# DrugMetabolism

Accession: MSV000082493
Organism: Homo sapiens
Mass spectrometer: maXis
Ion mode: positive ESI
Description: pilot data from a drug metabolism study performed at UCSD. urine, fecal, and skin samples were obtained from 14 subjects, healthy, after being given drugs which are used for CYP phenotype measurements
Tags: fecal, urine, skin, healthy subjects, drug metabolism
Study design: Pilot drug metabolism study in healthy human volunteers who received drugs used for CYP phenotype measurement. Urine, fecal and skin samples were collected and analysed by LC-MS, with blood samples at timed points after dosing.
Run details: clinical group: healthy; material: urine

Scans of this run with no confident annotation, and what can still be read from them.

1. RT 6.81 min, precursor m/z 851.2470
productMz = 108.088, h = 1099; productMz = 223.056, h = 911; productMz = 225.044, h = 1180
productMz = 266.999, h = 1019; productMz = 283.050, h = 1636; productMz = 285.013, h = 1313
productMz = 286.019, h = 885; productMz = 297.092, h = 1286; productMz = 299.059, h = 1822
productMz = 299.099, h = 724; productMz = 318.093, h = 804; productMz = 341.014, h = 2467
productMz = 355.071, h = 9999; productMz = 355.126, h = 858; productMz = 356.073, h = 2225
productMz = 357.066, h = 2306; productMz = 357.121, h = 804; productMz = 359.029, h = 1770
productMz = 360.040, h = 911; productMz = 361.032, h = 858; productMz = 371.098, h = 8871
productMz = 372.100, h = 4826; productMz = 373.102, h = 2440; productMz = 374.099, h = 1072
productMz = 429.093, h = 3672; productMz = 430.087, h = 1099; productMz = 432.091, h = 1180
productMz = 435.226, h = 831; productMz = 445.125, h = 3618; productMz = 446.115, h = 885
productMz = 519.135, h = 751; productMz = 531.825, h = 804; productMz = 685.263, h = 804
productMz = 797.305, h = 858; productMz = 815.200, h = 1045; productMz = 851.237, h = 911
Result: Reads as siloxane background ion. Confidence 0.95.

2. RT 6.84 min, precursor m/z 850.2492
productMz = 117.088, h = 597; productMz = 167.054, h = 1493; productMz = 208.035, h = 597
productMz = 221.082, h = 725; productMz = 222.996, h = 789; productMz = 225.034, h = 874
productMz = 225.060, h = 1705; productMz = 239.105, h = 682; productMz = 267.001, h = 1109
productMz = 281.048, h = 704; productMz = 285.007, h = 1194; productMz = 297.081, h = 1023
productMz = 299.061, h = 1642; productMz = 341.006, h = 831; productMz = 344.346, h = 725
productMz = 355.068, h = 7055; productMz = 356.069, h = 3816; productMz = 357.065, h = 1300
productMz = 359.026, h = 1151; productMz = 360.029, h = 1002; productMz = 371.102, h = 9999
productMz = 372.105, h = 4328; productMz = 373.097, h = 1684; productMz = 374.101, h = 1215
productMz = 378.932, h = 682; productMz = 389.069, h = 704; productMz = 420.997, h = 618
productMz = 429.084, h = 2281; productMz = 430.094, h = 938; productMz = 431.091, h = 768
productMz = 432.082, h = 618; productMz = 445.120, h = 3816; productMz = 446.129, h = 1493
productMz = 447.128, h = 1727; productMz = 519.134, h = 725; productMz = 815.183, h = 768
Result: Reads as siloxane background ion. This scan alone may not settle the call. Confidence 0.93.

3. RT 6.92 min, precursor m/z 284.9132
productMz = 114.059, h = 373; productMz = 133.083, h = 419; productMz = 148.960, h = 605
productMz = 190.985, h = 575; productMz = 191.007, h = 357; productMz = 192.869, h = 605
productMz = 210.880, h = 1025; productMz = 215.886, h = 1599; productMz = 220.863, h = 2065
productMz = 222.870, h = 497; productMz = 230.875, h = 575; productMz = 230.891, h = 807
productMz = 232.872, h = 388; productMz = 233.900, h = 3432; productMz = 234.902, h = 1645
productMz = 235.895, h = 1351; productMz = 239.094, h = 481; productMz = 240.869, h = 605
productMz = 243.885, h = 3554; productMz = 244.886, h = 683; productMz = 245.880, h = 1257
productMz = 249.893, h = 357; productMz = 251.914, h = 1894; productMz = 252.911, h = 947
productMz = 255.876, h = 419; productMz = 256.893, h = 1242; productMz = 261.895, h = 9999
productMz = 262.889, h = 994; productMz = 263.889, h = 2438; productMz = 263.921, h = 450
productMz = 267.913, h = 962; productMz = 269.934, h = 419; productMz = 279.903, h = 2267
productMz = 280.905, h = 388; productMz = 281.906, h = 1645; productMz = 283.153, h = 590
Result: Reads as inorganic or metal-containing ion. Confidence 0.80.

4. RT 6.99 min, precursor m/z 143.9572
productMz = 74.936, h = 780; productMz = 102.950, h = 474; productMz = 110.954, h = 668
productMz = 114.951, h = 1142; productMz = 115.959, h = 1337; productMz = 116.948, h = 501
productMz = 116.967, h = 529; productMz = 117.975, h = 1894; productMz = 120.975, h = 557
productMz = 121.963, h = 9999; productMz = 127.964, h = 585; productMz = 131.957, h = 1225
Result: Reads as inorganic or metal-containing ion. Confidence 0.80.

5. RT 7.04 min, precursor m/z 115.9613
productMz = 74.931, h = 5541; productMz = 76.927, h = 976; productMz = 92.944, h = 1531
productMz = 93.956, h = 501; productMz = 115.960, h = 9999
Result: Reads as inorganic or metal-containing ion. Confidence 0.80.

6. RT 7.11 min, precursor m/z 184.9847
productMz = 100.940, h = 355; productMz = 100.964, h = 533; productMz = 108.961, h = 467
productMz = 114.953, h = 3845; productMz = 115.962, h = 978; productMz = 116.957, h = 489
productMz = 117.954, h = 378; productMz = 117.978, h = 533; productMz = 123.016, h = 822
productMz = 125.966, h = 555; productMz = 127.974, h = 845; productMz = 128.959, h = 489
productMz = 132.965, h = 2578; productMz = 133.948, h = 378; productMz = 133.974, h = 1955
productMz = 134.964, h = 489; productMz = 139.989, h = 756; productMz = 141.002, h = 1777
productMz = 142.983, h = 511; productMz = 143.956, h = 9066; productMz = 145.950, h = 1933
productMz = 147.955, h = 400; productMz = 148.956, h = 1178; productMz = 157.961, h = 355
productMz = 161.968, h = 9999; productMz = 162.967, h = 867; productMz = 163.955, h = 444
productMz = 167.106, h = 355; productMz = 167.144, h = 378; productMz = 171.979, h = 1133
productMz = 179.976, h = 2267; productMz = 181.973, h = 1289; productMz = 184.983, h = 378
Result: Reads as inorganic or metal-containing ion. Confidence 0.80.

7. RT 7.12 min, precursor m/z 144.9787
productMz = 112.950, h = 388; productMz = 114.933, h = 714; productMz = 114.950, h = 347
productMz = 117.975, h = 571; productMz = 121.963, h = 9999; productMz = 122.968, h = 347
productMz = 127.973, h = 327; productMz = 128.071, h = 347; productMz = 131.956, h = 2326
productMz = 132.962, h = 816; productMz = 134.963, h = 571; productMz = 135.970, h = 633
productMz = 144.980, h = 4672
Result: Reads as inorganic or metal-containing ion. Confidence 0.80.

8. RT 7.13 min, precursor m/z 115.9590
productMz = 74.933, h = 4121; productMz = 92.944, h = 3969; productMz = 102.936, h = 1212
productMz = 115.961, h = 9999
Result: Reads as inorganic or metal-containing ion. Confidence 0.80.
